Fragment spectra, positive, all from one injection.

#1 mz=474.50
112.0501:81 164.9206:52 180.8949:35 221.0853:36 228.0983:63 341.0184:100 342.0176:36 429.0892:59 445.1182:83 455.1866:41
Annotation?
Reads as siloxane background ion. This scan alone may not settle the call. (p = 0.93). Observed at 187 s.

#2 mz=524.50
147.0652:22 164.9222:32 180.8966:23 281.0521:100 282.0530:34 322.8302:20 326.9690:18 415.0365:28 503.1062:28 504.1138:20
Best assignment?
Reads as siloxane background ion. This scan alone may not settle the call. (p = 0.93). Observed at 187 s.

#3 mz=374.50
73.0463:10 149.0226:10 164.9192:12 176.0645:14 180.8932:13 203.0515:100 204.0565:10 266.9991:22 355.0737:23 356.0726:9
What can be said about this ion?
Reads as siloxane background ion. This scan alone may not settle the call. (p = 0.93). Observed at 188 s.

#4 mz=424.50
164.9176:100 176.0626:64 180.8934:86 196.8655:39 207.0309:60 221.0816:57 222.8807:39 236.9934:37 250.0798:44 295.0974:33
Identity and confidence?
Reads as siloxane background ion. This scan alone may not settle the call. (p = 0.93). Observed at 188 s.

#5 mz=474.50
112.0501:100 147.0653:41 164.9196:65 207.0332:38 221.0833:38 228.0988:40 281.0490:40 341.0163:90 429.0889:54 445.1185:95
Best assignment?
Reads as siloxane background ion. This scan alone may not settle the call. (p = 0.93). Observed at 188 s.

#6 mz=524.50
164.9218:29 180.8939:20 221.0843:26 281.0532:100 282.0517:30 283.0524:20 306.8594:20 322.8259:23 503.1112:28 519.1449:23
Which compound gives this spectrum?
Reads as siloxane background ion. This scan alone may not settle the call. (p = 0.93). Observed at 188 s.

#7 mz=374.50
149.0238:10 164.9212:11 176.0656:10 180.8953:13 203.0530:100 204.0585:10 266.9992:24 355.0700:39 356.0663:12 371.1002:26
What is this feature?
Reads as siloxane background ion. This scan alone may not settle the call. (p = 0.93). Observed at 189 s.

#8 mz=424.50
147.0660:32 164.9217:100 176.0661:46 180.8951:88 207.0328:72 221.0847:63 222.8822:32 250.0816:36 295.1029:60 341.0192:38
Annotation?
Reads as siloxane background ion. This scan alone may not settle the call. (p = 0.93). Observed at 189 s.

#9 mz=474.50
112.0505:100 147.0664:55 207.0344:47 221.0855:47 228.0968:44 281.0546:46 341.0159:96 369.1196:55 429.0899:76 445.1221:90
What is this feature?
Reads as siloxane background ion. This scan alone may not settle the call. (p = 0.93). Observed at 189 s.

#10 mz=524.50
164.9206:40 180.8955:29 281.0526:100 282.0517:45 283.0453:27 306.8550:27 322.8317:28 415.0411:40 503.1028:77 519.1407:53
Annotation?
Reads as siloxane background ion. This scan alone may not settle the call. (p = 0.93). Observed at 189 s.

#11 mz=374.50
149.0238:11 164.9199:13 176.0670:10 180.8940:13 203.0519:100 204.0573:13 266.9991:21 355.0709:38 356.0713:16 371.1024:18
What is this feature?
Reads as siloxane background ion. This scan alone may not settle the call. (p = 0.93). Observed at 189 s.

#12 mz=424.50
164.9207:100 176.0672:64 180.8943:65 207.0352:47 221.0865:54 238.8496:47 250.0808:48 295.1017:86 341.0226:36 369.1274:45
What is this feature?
Reads as siloxane background ion. This scan alone may not settle the call. (p = 0.93). Observed at 189 s.

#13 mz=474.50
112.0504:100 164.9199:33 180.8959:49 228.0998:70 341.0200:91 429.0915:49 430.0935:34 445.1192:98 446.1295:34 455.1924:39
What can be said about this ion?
Reads as siloxane background ion. This scan alone may not settle the call. (p = 0.93). Observed at 189 s.

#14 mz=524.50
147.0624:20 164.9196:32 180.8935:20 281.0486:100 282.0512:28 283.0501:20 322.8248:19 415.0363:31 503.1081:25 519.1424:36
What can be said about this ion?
Reads as siloxane background ion. This scan alone may not settle the call. (p = 0.93). Observed at 189 s.

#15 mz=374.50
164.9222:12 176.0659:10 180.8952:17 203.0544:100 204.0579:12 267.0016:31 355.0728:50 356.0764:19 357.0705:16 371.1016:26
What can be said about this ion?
Reads as siloxane background ion. This scan alone may not settle the call. (p = 0.93). Observed at 190 s.

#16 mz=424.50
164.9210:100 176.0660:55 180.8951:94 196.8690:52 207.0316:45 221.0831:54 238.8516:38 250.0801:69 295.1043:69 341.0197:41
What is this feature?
Reads as siloxane background ion. This scan alone may not settle the call. (p = 0.93). Observed at 190 s.

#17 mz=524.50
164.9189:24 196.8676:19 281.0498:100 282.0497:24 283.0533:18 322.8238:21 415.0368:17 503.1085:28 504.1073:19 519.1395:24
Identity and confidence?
Reads as siloxane background ion. This scan alone may not settle the call. (p = 0.93). Observed at 190 s.

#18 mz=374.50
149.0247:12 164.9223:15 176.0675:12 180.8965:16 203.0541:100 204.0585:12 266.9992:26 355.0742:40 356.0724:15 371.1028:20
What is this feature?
Reads as siloxane background ion. This scan alone may not settle the call. (p = 0.93). Observed at 191 s.

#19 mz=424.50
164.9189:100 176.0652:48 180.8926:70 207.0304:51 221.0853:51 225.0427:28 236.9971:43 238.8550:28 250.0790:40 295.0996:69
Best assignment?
Reads as siloxane background ion. This scan alone may not settle the call. (p = 0.93). Observed at 191 s.

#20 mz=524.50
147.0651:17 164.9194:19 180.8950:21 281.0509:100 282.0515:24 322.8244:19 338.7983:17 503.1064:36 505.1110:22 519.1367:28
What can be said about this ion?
Reads as siloxane background ion. This scan alone may not settle the call. (p = 0.93). Observed at 191 s.

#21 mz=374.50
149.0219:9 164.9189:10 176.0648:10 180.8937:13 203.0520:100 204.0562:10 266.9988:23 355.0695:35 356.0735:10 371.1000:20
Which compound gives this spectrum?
Reads as siloxane background ion. This scan alone may not settle the call. (p = 0.93). Observed at 191 s.

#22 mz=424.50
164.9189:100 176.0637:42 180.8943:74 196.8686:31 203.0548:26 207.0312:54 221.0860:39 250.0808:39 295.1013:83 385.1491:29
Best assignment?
Reads as siloxane background ion. This scan alone may not settle the call. (p = 0.93). Observed at 191 s.

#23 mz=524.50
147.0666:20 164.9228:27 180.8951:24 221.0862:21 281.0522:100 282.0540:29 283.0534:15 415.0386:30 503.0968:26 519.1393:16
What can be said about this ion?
Reads as siloxane background ion. This scan alone may not settle the call. (p = 0.93). Observed at 192 s.

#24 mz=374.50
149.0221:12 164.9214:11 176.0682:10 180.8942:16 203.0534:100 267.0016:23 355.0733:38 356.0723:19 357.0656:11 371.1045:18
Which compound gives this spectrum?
Reads as siloxane background ion. This scan alone may not settle the call. (p = 0.93). Observed at 192 s.

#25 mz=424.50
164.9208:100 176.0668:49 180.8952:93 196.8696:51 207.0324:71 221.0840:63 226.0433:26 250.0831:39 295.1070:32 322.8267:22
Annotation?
Reads as siloxane background ion. This scan alone may not settle the call. (p = 0.93). Observed at 192 s.

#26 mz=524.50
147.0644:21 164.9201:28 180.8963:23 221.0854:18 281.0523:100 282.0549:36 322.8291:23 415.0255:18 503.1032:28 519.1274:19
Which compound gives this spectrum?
Reads as siloxane background ion. This scan alone may not settle the call. (p = 0.93). Observed at 192 s.

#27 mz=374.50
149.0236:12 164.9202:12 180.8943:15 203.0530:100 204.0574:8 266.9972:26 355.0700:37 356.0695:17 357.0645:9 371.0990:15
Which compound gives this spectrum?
Reads as siloxane background ion. This scan alone may not settle the call. (p = 0.93). Observed at 193 s.

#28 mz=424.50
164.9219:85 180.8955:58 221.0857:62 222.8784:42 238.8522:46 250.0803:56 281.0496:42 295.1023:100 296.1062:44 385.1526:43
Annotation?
Reads as siloxane background ion. This scan alone may not settle the call. (p = 0.93). Observed at 193 s.

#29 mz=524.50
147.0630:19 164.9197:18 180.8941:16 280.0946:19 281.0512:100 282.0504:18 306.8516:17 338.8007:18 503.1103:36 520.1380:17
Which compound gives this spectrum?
Reads as siloxane background ion. This scan alone may not settle the call. (p = 0.93). Observed at 193 s.

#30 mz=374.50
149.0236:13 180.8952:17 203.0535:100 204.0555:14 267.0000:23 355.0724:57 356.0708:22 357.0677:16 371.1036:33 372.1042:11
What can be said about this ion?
Reads as siloxane background ion. This scan alone may not settle the call. (p = 0.93). Observed at 193 s.

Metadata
Sample origin: Homo sapiens
Mass spectrometer: TripleTOF 5600+
Study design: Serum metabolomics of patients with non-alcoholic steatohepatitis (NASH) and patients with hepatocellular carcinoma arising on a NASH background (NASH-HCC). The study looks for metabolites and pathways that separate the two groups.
Method: SWATH positive mode
Clinical group: NASH without carcinoma
Material: serum
Project: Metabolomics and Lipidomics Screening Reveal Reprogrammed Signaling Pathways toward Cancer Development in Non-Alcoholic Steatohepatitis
